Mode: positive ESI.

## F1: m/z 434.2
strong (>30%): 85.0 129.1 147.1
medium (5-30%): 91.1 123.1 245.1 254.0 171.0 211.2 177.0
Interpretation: Likely formula C19H28O10 ([M+NH4]+, ion C19H32NO10+). It comes off at 2.1 min.
Chance of each structure for C19H28O10 [M+NH4]+: Cc1ccc(OC2OC(COC3OC(C)C(O)C(O)C3O)C(O)C(O)C2O)cc1 0.15; hydrangeifolin I, CC1OC(OCC2OC(OCc3ccccc3)C(O)C(O)C2O)C(O)C(O)C1O 0.09; CC1OC(OCc2ccccc2)C(O)C(OC2OC(CO)C(O)C(O)C2O)C1O 0.06; CC1OC(OCc2ccccc2)C(O)C(O)C1OC1OC(CO)C(O)C(O)C1O 0.04; none of these 0.66

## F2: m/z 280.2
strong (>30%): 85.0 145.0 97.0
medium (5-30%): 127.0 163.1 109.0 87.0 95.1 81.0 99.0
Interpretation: Tentatively CCC=CCCOC1OC(CO)C(O)C(O)C1O or a related isomer (C12H22O6, [M+NH4]+). It comes off at 2.2 min.

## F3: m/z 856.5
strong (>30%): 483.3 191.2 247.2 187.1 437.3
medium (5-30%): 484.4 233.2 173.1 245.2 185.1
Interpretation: Likely Talinumoside I, COC(=O)C1(C)CCC2(C(=O)OC3OC(CO)C(O)C(O)C3O)CCC3(C)C(=CCC4C5(C)CCC(OC6OC(C(=O)O)C(O)C(O)C6O)C(C)(C)C5CCC43C)C2C1 or a close isomer (C43H66O16, [M+NH4]+). It comes off at 2.9 min.
Chance of each structure for C43H66O16 [M+NH4]+: Talinumoside I, COC(=O)C1(C)CCC2(C(=O)OC3OC(CO)C(O)C(O)C3O)CCC3(C)C(=CCC4C5(C)CCC(OC6OC(C(=O)O)C(O)C(O)C6O)C(C)(C)C5CCC43C)C2C1 0.31; none of these 0.69

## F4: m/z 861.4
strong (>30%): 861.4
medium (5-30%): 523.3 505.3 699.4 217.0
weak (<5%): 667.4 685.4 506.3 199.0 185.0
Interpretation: Likely Talinumoside I, COC(=O)C1(C)CCC2(C(=O)OC3OC(CO)C(O)C(O)C3O)CCC3(C)C(=CCC4C5(C)CCC(OC6OC(C(=O)O)C(O)C(O)C6O)C(C)(C)C5CCC43C)C2C1 or a close isomer (C43H66O16, [M+Na]+). It comes off at 2.9 min.
Chance of each structure for C43H66O16 [M+Na]+: Talinumoside I, COC(=O)C1(C)CCC2(C(=O)OC3OC(CO)C(O)C(O)C3O)CCC3(C)C(=CCC4C5(C)CCC(OC6OC(C(=O)O)C(O)C(O)C6O)C(C)(C)C5CCC43C)C2C1 0.49; none of these 0.51

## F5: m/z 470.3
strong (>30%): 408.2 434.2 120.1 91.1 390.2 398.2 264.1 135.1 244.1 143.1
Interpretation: Likely formula C27H35NO6 ([M+H]+, ion C27H36NO6+). It comes off at 3.0 min.
Chance of each structure for C27H35NO6 [M+H]+: CC(CC=CC1C2OC2(C)C(C)C2C(Cc3ccccc3)NC(=O)C12O)C(=O)C(C)(O)CC=O (in silico) 0.12; none of these 0.88

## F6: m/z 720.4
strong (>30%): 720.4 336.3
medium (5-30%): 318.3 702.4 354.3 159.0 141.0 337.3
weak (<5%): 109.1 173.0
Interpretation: Ion formula probably C35H62NO14+. It comes off at 3.0 min.
Chance of each structure for C35H61NO14 [M+H]+: CCCCC(C)C(OC(=O)CC(CC(=O)O)C(=O)O)C(CC(C)CCCCCCC(O)CC(O)C(C)N)OC(=O)CC(CC(=O)O)C(=O)OC 0.39; none of these 0.61

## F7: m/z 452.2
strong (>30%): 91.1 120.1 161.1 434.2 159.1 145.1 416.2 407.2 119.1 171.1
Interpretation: Ion formula probably C27H34NO5+. It comes off at 3.1 min.

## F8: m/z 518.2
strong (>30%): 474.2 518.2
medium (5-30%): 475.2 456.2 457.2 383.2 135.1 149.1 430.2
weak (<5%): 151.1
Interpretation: Tentatively Cytochalasine, CC1CC=CC2C3OC3(C)C(C)C3C(Cc4ccccc4)NC(=O)C23OC(=O)OC=CC(C)(O)C1=O (C28H33NO7, [M+Na]+). It comes off at 3.1 min.
Chance of each structure for C28H33NO7 [M+Na]+: Cytochalasine, CC1CC=CC2C3OC3(C)C(C)C3C(Cc4ccccc4)NC(=O)C23OC(=O)OC=CC(C)(O)C1=O 0.60; CC1=C(C)C2C(Cc3ccccc3)NC(=O)C23OC(=O)OC=CC(C)(O)C(=O)C(C)CC=CC3C1O 0.18; Phenochalasin A, CC1=CC2C=CCC(C)C(=O)C(C)(O)C=COC(=O)OC23C(=O)NC(Cc2ccc(O)cc2)C3C1C 0.04; none of these 0.18

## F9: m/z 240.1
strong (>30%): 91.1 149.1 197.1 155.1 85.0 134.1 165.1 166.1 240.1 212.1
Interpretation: Ion formula probably C16H18NO+. It comes off at 3.3 min.
Chance of each structure for C16H17NO [M+H]+: 4-[benzyl(ethyl)amino]benzaldehyde, CCN(Cc1ccccc1)c1ccc(C=O)cc1 0.08; 4-[(4-ethylphenyl)methyl]benzamide, CCc1ccc(Cc2ccc(C(N)=O)cc2)cc1 0.04; none of these 0.88

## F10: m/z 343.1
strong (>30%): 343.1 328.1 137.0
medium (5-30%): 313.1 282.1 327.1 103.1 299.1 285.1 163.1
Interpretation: Likely formula C19H18O6 ([M+H]+, ion C19H19O6+). It comes off at 3.3 min.
Chance of each structure for C19H18O6 [M+H]+: zapotin, COc1cccc(OC)c1-c1cc(=O)c2c(OC)c(OC)ccc2o1 0.20; none of these 0.80

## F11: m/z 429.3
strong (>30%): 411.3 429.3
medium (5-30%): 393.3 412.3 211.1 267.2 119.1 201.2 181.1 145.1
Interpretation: Ion formula probably C27H41O4+. It comes off at 3.4 min.

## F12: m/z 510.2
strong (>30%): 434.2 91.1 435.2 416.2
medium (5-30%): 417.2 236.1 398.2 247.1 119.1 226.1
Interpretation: Ion formula probably C29H36NO7+. It comes off at 3.4 min.

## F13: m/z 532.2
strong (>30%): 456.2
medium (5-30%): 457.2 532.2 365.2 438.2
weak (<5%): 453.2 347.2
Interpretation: Ion formula probably C29H35NNaO7+. It comes off at 3.6 min.

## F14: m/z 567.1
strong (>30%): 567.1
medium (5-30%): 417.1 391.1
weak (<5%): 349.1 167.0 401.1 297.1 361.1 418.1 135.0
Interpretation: Tentatively putraflavone, COc1ccc(-c2cc(=O)c3c(O)cc(O)c(-c4cc(-c5cc(=O)c6c(O)cc(OC)cc6o5)ccc4O)c3o2)cc1 or a related isomer (C32H22O10, [M+H]+). It comes off at 3.7 min.
Chance of each structure for C32H22O10 [M+H]+: putraflavone, COc1ccc(-c2cc(=O)c3c(O)cc(O)c(-c4cc(-c5cc(=O)c6c(O)cc(OC)cc6o5)ccc4O)c3o2)cc1 0.20; none of these 0.80

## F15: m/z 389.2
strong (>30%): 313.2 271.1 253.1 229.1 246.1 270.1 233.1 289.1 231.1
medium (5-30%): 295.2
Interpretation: Ion formula probably C22H29O6+. It comes off at 3.8 min.

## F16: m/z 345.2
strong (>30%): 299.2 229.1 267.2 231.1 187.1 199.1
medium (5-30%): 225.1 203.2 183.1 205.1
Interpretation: Ion formula probably C21H29O4+. It comes off at 4.0 min.

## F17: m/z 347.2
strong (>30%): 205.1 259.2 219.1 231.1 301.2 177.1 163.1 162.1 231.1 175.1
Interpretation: Likely COc1c(C(C)C)cc2c(c1O)C1(C(=O)O)CCCC(C)(C)C1CC2 or a close isomer (C21H30O4, [M+H]+). It comes off at 4.2 min.
Chance of each structure for C21H30O4 [M+H]+: COC(=O)C12CCCC(C)(C)C1CCc1cc(C(C)C)c(O)c(O)c12 0.30; COc1c(C(C)C)cc2c(c1O)C1(C(=O)O)CCCC(C)(C)C1CC2 0.18; COc1c(O)c(C(C)C)cc2c1C1(C(=O)O)CCCC(C)(C)C1CC2 0.08; 12-Hydroxy-11-methoxy-8,11,13-abietatrien-20-oic acid, CCCc1cc2c(c(OC)c1O)C1(C(=O)O)CCCC(C)(C)C1CC2 0.07; CC(C)c1cc2c(c(O)c1O)C1(C(=O)O)CCCC(C)(C)C1(C)CC2 0.03; none of these 0.34

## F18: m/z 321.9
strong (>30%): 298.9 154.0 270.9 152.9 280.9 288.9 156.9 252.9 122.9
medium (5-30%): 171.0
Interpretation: Likely inorganic or metal-containing ion. A better scan would help confirm this. It comes off at 6.3 min.

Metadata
Mass spectrometer: Maxis II HD Bruker q-TOF
Preparation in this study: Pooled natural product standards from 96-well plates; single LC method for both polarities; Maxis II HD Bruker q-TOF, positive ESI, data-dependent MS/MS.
Run type: standard
Study: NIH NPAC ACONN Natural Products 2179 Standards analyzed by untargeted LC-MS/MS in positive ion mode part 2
Tags: Standards, Natural Products, NIH, Spectral libraries, Pure compounds
